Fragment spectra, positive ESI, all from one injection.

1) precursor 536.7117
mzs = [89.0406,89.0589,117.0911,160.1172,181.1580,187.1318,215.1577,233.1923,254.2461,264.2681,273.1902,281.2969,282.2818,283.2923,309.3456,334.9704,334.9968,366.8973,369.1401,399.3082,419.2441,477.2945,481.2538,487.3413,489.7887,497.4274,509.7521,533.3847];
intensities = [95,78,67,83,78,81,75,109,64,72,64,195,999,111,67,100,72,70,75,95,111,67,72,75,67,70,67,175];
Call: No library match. Formula: undetermined. By mass alone: 117.0911 C6H13O2+, 89.0589 C4H9O2+. Observed at 8.7 min.

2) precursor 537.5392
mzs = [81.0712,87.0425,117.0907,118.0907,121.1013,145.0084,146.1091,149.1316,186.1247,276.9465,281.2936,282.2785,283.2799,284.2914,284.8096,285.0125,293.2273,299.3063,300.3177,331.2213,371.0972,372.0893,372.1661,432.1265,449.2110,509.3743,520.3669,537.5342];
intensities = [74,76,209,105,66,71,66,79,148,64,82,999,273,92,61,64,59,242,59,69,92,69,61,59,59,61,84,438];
ion = ["","","C6H13O2+","","C9H13+","","","C11H17+","","","C18H37N2+","C18H36NO+","","","","","","C18H39N2O+","","","","","","","","","","C34H69N2O2+ (precursor)"]
Call: Tentative composition C34H69N2O2+. This scan alone may not settle the call. Estimated probability 0.72. Observed at 8.8 min.
Chance of each structure for C34H68N2O2 [M+H]+: 0.24 N-[2-(hexadecanoylamino)ethyl]hexadecanamide, CCCCCCCCCCCCCCCC(=O)NCCNC(=O)CCCCCCCCCCCCCCC | 0.03 2-hexyl-N-[2-(2-hexyldecanoylamino)ethyl]decanamide, CCCCCCCCC(CCCCCC)C(=O)NCCNC(=O)C(CCCCCC)CCCCCCCC | 0.73 something else

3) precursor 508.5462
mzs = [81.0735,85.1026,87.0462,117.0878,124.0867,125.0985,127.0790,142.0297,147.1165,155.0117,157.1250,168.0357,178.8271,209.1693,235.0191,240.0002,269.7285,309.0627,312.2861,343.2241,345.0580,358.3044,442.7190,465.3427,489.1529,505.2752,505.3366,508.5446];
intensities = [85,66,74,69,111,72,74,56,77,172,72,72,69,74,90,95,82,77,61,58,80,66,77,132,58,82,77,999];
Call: Tentative composition C34H70NO+. This scan alone may not settle the call. Observed at 8.8 min.

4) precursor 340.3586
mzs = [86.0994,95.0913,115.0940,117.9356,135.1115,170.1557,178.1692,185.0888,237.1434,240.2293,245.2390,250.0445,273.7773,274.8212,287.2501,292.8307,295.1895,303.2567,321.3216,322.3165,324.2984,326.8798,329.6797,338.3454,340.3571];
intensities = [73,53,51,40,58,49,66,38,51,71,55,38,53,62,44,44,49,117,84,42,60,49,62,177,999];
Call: Tentative composition C22H46NO+. This scan alone may not settle the call. Observed at 8.9 min.

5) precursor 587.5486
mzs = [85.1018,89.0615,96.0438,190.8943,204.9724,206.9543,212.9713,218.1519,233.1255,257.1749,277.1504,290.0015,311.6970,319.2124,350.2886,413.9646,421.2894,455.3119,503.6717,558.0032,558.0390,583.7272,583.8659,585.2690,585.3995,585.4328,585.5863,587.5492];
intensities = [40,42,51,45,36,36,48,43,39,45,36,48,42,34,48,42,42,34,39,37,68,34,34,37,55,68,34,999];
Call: Ion formula C36H72N2NaO2+; adduct and structure open. Another ion of the same compound would help confirm this. Observed at 9.0 min.

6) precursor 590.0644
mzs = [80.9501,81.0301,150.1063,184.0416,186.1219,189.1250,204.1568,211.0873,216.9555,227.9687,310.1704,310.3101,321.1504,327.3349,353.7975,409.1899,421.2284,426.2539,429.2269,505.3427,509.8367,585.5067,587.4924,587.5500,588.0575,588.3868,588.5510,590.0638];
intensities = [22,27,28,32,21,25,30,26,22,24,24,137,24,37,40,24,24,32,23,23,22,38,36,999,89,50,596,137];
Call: Likely inorganic or metal-containing ion. Estimated probability 0.80. Observed at 9.1 min.

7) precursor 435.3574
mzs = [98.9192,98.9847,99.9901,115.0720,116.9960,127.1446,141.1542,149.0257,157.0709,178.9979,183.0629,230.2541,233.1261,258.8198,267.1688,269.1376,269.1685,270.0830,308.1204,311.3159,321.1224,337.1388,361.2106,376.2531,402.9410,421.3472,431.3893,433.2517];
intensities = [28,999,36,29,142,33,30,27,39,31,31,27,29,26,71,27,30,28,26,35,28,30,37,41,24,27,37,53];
ion = ["","H4O4P+","","","","","","","","","","","","","","","","","","","","","","","","","",""]
Call: [M+H]+ of C24H51O4P; best candidate, uncertain: Tris(2-ethylhexyl)phosphate, CCCCC(CC)COP(=O)(OCC(CC)CCCC)OCC(CC)CCCC. This scan alone may not settle the call. Estimated probability 0.52. Observed at 9.1 min.
Chance of each structure for C24H51O4P [M+H]+: 0.52 Tris(2-ethylhexyl)phosphate, CCCCC(CC)COP(=O)(OCC(CC)CCCC)OCC(CC)CCCC | 0.06 trioctyl phosphate, CCCCCCCCOP(=O)(OCCCCCCCC)OCCCCCCCC | 0.42 something else

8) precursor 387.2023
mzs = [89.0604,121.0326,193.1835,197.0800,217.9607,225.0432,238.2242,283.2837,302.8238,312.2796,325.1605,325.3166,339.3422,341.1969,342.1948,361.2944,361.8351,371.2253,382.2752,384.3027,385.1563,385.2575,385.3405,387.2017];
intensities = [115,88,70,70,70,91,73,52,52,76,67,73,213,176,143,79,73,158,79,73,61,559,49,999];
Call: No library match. Formula: undetermined. Mass differences fit CH2O2 to 341.1969. By mass alone: 89.0604 C4H9O2+. Observed at 9.2 min.

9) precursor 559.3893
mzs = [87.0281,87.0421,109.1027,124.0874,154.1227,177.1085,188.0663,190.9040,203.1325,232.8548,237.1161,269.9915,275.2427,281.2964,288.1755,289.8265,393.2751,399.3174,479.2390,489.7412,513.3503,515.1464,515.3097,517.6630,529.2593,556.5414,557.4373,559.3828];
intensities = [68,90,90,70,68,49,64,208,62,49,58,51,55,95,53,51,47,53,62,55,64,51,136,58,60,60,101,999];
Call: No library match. Formula: undetermined. By mass alone: 154.1227 C9H16NO+. Observed at 9.2 min.

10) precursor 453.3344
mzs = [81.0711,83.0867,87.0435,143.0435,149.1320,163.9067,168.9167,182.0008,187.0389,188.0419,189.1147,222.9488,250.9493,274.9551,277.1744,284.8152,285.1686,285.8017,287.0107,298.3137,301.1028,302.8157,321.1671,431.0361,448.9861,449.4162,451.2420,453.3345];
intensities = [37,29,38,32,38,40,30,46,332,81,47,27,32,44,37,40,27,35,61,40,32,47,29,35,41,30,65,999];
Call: Tentative composition C30H45O3+. This scan alone may not settle the call. Observed at 9.2 min.

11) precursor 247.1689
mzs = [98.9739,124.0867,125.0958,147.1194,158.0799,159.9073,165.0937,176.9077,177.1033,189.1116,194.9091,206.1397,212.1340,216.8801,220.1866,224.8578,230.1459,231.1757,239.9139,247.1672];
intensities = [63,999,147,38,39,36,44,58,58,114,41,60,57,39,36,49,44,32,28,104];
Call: Tentative composition C16H23O2+. This scan alone may not settle the call. Some main peaks are unassigned, so the spectrum may be mixed. Observed at 9.3 min.

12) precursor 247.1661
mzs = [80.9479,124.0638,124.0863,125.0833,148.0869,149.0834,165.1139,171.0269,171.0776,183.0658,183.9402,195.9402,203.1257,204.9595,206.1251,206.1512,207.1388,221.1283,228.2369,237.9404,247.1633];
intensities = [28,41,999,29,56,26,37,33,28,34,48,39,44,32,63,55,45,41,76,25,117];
ion = ["","","C6H10N3+","","C8H10N3+ (loss of C4H9N3)","","","","","","","","","","","","","","","","C12H19N6+ (precursor)"]
Call: Tentative composition C12H19N6+. This scan alone may not settle the call. Estimated probability 0.90. Observed at 9.3 min.

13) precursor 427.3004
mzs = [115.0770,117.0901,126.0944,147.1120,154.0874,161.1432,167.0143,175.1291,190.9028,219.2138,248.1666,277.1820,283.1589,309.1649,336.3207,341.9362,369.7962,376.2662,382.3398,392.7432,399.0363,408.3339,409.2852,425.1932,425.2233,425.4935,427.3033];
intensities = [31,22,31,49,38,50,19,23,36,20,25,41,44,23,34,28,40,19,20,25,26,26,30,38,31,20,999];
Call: Tentative composition C22H44NaO6+. This scan alone may not settle the call. Observed at 9.3 min.

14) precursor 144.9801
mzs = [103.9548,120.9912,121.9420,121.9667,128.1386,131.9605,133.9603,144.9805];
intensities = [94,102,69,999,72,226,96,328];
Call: Likely inorganic or metal-containing ion. Estimated probability 0.80. Observed at 9.3 min.

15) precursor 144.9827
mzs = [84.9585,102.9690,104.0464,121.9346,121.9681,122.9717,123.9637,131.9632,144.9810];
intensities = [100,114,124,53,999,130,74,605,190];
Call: Likely inorganic or metal-containing ion. Estimated probability 0.80. Observed at 9.4 min.

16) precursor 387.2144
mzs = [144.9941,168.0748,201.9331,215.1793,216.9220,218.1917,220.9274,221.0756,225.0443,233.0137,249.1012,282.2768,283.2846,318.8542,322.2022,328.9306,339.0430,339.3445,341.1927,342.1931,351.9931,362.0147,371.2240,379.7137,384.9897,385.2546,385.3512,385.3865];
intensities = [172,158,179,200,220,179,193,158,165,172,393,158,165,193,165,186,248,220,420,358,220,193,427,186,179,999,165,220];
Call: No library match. Formula: undetermined. Mass differences fit CH3NO to 342.1931. Observed at 9.5 min.

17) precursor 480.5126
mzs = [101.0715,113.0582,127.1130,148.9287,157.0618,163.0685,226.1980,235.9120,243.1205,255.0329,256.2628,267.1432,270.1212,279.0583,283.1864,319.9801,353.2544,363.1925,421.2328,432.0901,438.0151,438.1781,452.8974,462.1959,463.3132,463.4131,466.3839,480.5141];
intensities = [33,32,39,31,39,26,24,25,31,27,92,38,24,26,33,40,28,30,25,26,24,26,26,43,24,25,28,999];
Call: Tentative composition C32H66NO+. Observed at 9.5 min.

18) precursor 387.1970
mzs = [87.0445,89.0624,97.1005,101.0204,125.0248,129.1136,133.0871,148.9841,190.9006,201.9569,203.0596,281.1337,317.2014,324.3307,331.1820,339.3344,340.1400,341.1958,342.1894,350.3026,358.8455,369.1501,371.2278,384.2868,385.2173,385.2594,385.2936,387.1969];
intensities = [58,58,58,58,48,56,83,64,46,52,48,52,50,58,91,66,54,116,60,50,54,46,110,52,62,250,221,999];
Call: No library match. Formula: undetermined. By mass alone: 97.1005 C7H13+, 87.0445 C4H7O2+. Observed at 9.5 min.

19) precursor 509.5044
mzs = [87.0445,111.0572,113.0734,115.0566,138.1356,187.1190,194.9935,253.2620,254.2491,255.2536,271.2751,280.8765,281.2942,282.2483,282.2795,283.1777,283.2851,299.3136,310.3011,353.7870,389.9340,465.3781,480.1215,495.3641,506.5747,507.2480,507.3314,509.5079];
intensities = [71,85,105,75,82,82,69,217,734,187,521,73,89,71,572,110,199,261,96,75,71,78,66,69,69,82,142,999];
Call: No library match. Formula: undetermined. By mass alone: 87.0445 C4H7O2+. Observed at 9.7 min.

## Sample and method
MS platform: maXis
Study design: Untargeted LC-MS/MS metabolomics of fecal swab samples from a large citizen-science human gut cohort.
This injection: run type: blank
Project: AmericanGut3K dataset
